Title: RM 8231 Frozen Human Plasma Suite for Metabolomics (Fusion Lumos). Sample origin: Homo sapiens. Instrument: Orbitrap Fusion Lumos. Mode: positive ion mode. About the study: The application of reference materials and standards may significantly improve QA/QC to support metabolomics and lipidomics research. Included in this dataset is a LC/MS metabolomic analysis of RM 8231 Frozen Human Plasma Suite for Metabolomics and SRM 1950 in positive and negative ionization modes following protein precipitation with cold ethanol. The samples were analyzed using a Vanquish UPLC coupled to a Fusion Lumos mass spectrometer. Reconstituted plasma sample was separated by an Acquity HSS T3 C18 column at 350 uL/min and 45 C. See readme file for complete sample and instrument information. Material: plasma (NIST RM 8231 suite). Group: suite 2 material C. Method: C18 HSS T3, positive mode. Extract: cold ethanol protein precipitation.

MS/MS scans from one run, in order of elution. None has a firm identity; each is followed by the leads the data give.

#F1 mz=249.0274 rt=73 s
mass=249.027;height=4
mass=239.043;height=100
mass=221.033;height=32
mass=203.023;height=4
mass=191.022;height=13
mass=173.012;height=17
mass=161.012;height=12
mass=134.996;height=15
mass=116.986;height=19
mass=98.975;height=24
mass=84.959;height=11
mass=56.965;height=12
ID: Reads as calcium adduct ion (CaC7H13O7+). (p = 0.95)

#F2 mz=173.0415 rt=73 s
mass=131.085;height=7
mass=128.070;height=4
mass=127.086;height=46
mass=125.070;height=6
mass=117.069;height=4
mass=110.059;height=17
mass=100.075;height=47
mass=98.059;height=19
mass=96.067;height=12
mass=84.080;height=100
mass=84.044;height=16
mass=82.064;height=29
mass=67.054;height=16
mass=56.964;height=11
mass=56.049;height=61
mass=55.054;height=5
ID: Not annotated.

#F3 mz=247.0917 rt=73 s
mass=247.092;height=62 C9H15N2O6+ precursor
mass=223.066;height=37
mass=205.055;height=46
mass=157.060;height=51 C6H9N2O3+ loss of C3H6O3
mass=143.018;height=38
mass=121.100;height=37
mass=119.018;height=64
mass=116.070;height=40 C5H10NO2+
mass=115.038;height=39 C5H7O3+
mass=111.055;height=54 C5H7N2O+
mass=104.106;height=52
mass=101.008;height=39
mass=97.028;height=45 C5H5O2+
mass=93.069;height=37 C7H9+
mass=90.054;height=100 C3H8NO2+
mass=85.028;height=34 C4H5O2+
mass=81.069;height=29 C6H9+
mass=70.065;height=88 C4H8N+
ID: Ion formula C9H15N2O6+; adduct and structure open. Class: Carboxylic acids and derivatives. A better scan would help confirm this. (p = 0.97).
Candidates, with the chance of each: O=C(O)CN(CO)CCN(CC(=O)O)CC(=O)O as [M+H-H2O]+: 0.15 | C=[N+](CCN(CC(=O)O)CC(=O)O)CC(=O)O as [M]+: 0.06 | not listed: 0.79

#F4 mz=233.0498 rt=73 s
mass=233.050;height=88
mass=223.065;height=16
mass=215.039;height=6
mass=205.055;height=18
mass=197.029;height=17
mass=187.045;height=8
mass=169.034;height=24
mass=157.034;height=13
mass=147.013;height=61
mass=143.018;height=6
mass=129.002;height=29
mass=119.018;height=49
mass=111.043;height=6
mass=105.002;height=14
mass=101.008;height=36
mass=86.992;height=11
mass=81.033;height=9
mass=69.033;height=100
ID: Losses from the precursor: CO to 205.055, 2 H2O to 197.029, CH2O2 + H2O to 169.034, C5H8O4 to 101.008.

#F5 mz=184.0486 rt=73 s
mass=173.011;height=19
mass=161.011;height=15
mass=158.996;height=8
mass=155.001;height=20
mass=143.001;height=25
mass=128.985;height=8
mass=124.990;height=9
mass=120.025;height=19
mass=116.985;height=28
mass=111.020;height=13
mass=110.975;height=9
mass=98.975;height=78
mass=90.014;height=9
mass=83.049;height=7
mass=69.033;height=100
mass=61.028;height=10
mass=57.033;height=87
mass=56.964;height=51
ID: Small ions: 61.028 C2H5O2+.

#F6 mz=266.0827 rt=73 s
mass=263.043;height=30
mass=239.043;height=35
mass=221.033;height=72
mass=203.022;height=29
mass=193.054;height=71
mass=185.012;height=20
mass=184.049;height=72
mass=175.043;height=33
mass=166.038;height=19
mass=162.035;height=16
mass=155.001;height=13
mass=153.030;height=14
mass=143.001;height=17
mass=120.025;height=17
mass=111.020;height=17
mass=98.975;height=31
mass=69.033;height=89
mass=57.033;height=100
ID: Losses from the precursor: C6H10O4 to 120.025. Small ions: 69.033 C4H5O+, 57.033 C3H5O+.

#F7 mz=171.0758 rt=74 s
mass=171.076;height=63 C7H11N2O3+ precursor
mass=125.070;height=67 C6H9N2O+ loss of CH2O2
mass=97.075;height=14 C5H9N2+ loss of C2H2O3
mass=96.067;height=100
mass=95.060;height=16 C5H7N2+ loss of C2H4O3
ID: Tentatively 1-methyl-5-imidazolelactic acid, Cn1cncc1CC(O)C(=O)O (C7H10N2O3, [M+H]+). Class: Azoles. (p = 0.64).
Candidates for C7H10N2O3 [M+H]+, with the chance of each: 1-methyl-5-imidazolelactic acid, Cn1cncc1CC(O)C(=O)O: 0.64 | 2-hydroxy-3-(1-methylimidazol-4-yl)propanoic acid, Cn1cnc(CC(O)C(=O)O)c1: 0.07 | not listed: 0.29

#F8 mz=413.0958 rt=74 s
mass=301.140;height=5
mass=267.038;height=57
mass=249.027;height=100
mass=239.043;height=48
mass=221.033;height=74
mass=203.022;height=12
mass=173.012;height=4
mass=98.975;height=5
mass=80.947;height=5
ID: Tentative formulas, best first: C12H21N4O10S+ (82% of fragment height). Losses from the precursor: C6H10O4 to 267.038.

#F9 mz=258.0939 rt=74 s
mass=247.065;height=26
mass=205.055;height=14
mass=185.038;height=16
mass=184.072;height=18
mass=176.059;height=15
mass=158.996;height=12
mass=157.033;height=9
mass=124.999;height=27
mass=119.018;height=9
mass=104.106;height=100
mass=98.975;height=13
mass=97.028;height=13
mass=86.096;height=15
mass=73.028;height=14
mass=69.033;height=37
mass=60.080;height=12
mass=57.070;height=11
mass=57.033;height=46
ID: Tentative formulas, best first: C15H16NOS+ (39% of fragment height); C9H17NNaO6+ (57% of fragment height). Small ions: 104.106 C5H14NO+, 86.096 C5H12N+, 73.028 C3H5O2+, 69.033 C4H5O+, 60.080 C3H10N+, 57.070 C4H9+, 57.033 C3H5O+. Often a marker: 104.106 (choline); isomers are possible.

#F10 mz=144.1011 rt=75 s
mass=128.070;height=22 C6H10NO2+ loss of CH4
mass=118.064;height=34
mass=100.075;height=100 C5H10NO+ loss of C2H4O
mass=100.047;height=28
mass=100.021;height=16
mass=91.053;height=22 C7H7+ loss of 2 H2O + NH3
mass=87.043;height=21 C4H7O2+ loss of C3H7N
mass=86.059;height=17 C4H8NO+ loss of C3H6O
mass=84.080;height=63 C5H10N+ loss of C2H4O2
mass=83.048;height=19 C5H7O+ loss of C2H7NO
mass=82.064;height=70 C5H8N+ loss of C2H6O2
mass=81.033;height=21 C5H5O+ loss of C2H9NO
mass=72.080;height=18 C4H10N+ loss of C3H4O2
mass=70.064;height=16 C4H8N+ loss of C3H6O2
mass=59.068;height=27
mass=58.065;height=99 C3H8N+ loss of C4H6O2
mass=56.049;height=19 C3H6N+ loss of C4H8O2
mass=55.054;height=22 C4H7+ loss of C3H7NO2
ID: Tentative composition C7H14NO2+. A better scan would help confirm this. (p = 0.84)

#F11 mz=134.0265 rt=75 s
mass=119.072;height=5
mass=106.072;height=9
mass=106.064;height=24
mass=105.044;height=4
mass=95.048;height=8
mass=91.053;height=4
mass=88.075;height=16
mass=88.021;height=100 C3H6NS+ loss of CH2O2
mass=86.989;height=5 C3H3OS+ loss of CH5NO
mass=80.049;height=5
mass=79.054;height=15
mass=71.049;height=14 C4H7O+ loss of HNOS
mass=70.065;height=6 C4H8N+ loss of O2S
mass=61.010;height=7 C2H5S+ loss of C2H3NO2
mass=58.995;height=29 C2H3S+ loss of C2H5NO2
mass=58.065;height=5 C3H8N+ loss of CO2S
mass=56.049;height=4 C3H6N+ loss of CH2O2S
ID: Likely Thiazolidine-4-carboxylic acid, O=C(O)C1CSCN1 (C4H7NO2S, [M+H]+). Class: Carboxylic acids and derivatives. (p = 0.72).
Candidates for C4H7NO2S [M+H]+, with the chance of each: Thiazolidine-4-carboxylic acid, O=C(O)C1CSCN1: 0.72 | 3,4-dihydro-2H-1,3-thiazole-1-carboxylic acid, O=C(O)S1=CCNC1: 0.09 | 1,2-thiazolidine-4-carboxylic acid, O=C(O)C1CNSC1: 0.03 | not listed: 0.16

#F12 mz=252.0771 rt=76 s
mass=252.077;height=13 C9H15N3NaO2S+ precursor
mass=208.087;height=15 C8H15N3NaS+ loss of CO2
mass=193.063;height=29
mass=178.040;height=100 C6H9N3NaS+ loss of C3H6O2
mass=170.074;height=7 C7H12N3S+ loss of C2H3NaO2
mass=165.009;height=68 C5H6N2NaOS+ loss of C4H9NO
mass=149.014;height=37 C5H6N2NaS+
ID: Tentatively Ergothioneine, C[N+](C)(C)C(Cc1cnc([S-])[nH]1)C(=O)O (C9H15N3O2S, [M+Na]+). Class: Carboxylic acids and derivatives. (p = 0.51).
Candidates for C9H15N3O2S [M+Na]+, with the chance of each: Ergothioneine, C[N+](C)(C)C(Cc1cnc([S-])[nH]1)C(=O)O: 0.51 | not listed: 0.49

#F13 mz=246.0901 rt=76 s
mass=246.093;height=37
mass=202.100;height=25 C8H16N3OS+ loss of CO2
mass=184.089;height=5 C8H14N3S+ loss of CH2O3
mass=143.027;height=62 C5H7N2OS+
mass=125.016;height=56 C5H5N2S+
mass=114.065;height=100 C4H8N3O+
mass=98.005;height=6 C4H4NS+
mass=84.080;height=8 C5H10N+
mass=67.041;height=44
mass=60.080;height=47 C3H10N+
ID: C9H16N3O3S+; most likely C9H16N3O3S as [M]+. No structure assigned. (p = 0.74).
Candidates, with the chance of each: C[N+](C)(C)C(C(=O)[O-])C(O)c1c[nH]c(=S)[nH]1 as [M]+: 0.18 | C[N+](C)(C)C(Cc1cnc(SO)[nH]1)C(=O)O as [M]+: 0.06 | not listed: 0.76

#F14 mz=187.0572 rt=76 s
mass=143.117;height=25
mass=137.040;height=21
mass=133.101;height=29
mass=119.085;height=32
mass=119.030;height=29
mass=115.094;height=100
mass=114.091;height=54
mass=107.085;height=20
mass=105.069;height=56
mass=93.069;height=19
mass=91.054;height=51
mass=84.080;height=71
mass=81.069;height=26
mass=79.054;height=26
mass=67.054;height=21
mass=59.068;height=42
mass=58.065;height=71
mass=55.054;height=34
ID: Small ions: 55.054 C4H7+.

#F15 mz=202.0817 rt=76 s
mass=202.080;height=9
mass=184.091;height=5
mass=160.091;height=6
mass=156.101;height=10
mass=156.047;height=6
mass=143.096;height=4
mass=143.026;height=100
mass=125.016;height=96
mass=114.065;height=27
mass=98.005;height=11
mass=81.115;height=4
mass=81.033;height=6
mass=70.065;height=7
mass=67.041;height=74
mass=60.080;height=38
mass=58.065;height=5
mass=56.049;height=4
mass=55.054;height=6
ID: Small ions: 114.065 C4H8N3O+, 81.033 C5H5O+, 70.065 C4H8N+, 60.080 C3H10N+, 55.054 C4H7+.

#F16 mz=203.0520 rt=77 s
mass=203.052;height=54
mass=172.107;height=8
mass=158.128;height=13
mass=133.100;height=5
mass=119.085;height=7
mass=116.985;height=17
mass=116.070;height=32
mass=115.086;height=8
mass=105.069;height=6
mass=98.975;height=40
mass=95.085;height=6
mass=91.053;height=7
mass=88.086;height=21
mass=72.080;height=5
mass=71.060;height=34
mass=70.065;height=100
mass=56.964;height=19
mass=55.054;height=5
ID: Small ions: 105.069 C8H9+, 91.053 C7H7+, 71.060 C3H7N2+.

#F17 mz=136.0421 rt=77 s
mass=136.039;height=15
mass=119.049;height=12
mass=119.035;height=13
mass=119.015;height=100 C4H7O2S+ loss of NH3
mass=109.010;height=16
mass=108.080;height=13
mass=108.044;height=13
mass=94.065;height=11
mass=93.057;height=14
mass=91.054;height=65
mass=90.037;height=23 C3H8NS+ loss of CH2O2
mass=80.049;height=29
mass=77.005;height=85 C2H5OS+ loss of C2H5NO
mass=74.989;height=43 C2H3OS+ loss of C2H7NO
mass=73.028;height=92 C3H5O2+ loss of CH5NS
mass=72.937;height=11
mass=55.934;height=11
mass=55.017;height=19 C3H3O+ loss of CH7NOS
ID: Tentatively Methylcysteine, CSCC(N)C(=O)O (C4H9NO2S, [M+H]+). Class: Carboxylic acids and derivatives. (p = 0.58).
Candidates for C4H9NO2S [M+H]+, with the chance of each: Methylcysteine, CSCC(N)C(=O)O: 0.58 | not listed: 0.42

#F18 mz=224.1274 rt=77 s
mass=224.128;height=35 C12H18NO3+ precursor
mass=210.011;height=100
mass=182.102;height=24
mass=165.053;height=30 C9H9O3+ loss of C3H9N
mass=164.091;height=23
mass=146.080;height=22 C6H12NO3+ loss of C6H6
mass=129.054;height=18 C6H9O3+ loss of C6H9N
mass=121.063;height=15 C8H9O+
mass=119.049;height=21 C8H7O+
mass=114.054;height=24 C5H8NO2+
mass=111.043;height=30 C6H7O2+
mass=110.059;height=30 C6H8NO+
mass=93.069;height=55 C7H9+
mass=89.005;height=18
mass=72.044;height=20 C3H6NO+
mass=60.044;height=67 C2H6NO+
mass=58.065;height=22 C3H8N+
mass=56.049;height=32 C3H6N+
ID: Tentative composition C12H18NO3+. (p = 0.53)

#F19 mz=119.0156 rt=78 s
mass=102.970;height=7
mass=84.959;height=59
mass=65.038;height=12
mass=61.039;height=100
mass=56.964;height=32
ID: Ion formula C4H7O2S+; adduct and structure open. Another ion of the same compound would help confirm this. Much of the strong signal is not assigned to this ion.

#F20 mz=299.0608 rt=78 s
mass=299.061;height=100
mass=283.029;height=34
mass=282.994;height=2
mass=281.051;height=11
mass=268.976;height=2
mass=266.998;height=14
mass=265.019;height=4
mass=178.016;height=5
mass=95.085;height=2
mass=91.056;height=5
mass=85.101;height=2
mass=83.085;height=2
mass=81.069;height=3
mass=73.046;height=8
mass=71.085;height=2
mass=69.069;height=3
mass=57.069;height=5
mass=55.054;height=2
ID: Small ions: 95.085 C7H11+, 83.085 C6H11+, 81.069 C6H9+, 71.085 C5H11+, 69.069 C5H9+, 57.069 C4H9+, 55.054 C4H7+.

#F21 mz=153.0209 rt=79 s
mass=110.034;height=14
mass=107.015;height=53 C3H7O2S+ loss of CH2O2
mass=97.064;height=14
mass=95.048;height=8
mass=93.069;height=14
mass=91.054;height=7
mass=89.023;height=36 C3H5O3+ loss of CH4OS
mass=84.959;height=22
mass=83.049;height=51
mass=79.054;height=22
mass=71.012;height=18 C3H3O2+ loss of CH6O2S
mass=69.069;height=12
mass=67.054;height=14
mass=65.005;height=37 CH5OS+ loss of C3H4O3
mass=62.989;height=100 CH3OS+ loss of C3H6O3
mass=56.964;height=8
mass=55.054;height=32 C4H7+ loss of H2O4S
mass=55.017;height=9 C3H3O+ loss of CH6O3S
ID: C4H9O4S+; most likely C4H8O4S as [M+H]+. No structure assigned. (p = 0.72).
Candidates for C4H8O4S [M+H]+, with the chance of each: 2-hydroxy-3-methylsulfinylpropanoic acid, C[S+]([O-])CC(O)C(=O)O (in silico): 0.20 | not listed: 0.80

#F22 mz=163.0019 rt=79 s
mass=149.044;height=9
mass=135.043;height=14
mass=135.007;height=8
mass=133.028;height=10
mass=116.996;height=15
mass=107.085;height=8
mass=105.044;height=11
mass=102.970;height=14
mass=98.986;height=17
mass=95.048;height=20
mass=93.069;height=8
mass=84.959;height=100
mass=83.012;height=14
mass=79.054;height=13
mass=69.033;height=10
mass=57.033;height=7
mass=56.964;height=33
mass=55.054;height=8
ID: Reads as calcium adduct ion (CaC2H7N2O4+). (p = 0.62)

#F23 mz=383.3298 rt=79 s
mass=383.329;height=100 C27H43O+ precursor
mass=327.077;height=7
mass=247.241;height=6 C18H31+
mass=203.051;height=7
mass=175.111;height=7 C12H15O+
mass=157.100;height=6 C12H13+
mass=149.132;height=5 C11H17+
mass=135.116;height=6 C10H15+
mass=123.116;height=5 C9H15+
mass=121.101;height=4 C9H13+
mass=109.100;height=8 C8H13+
mass=107.085;height=6 C8H11+
mass=107.048;height=6 C7H7O+
mass=95.085;height=14 C7H11+
mass=93.069;height=6 C7H9+
mass=81.069;height=36 C6H9+
mass=71.085;height=6 C5H11+
mass=57.069;height=9 C4H9+
ID: Tentatively 3,5-cholestadien-7-one, CC(C)CCCC(C)C1CCC2C3C(=O)C=C4C=CCCC4(C)C3CCC12C or a related isomer (C27H42O, [M+H]+). Class: Steroids and steroid derivatives. (p = 0.51).
Candidates for C27H42O [M+H]+, with the chance of each: 3,5-cholestadien-7-one, CC(C)CCCC(C)C1CCC2C3C(=O)C=C4C=CCCC4(C)C3CCC12C: 0.41 | CC(C)CCCC(C)C1CCC2C3=CC=C4CC(=O)CCC4(C)C3CCC21C: 0.20 | CC(C)CCCC(C)C1CCC2C3=CC(=O)C4CC=CCC4(C)C3CCC21C: 0.06 | not listed: 0.33

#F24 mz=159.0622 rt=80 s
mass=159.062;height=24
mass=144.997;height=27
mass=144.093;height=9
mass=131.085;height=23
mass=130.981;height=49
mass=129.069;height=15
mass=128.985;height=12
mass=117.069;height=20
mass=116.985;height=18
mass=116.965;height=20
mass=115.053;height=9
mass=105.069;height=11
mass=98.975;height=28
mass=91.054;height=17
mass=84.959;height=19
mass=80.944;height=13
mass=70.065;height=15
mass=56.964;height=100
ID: Unassigned.

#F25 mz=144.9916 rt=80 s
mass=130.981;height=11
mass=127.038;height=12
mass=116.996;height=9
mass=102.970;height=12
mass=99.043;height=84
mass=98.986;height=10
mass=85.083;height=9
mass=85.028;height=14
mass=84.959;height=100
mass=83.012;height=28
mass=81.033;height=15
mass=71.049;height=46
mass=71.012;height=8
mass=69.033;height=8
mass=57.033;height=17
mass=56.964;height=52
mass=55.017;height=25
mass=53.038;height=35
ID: Small ions: 83.012 C4H3O2+, 71.012 C3H3O2+.
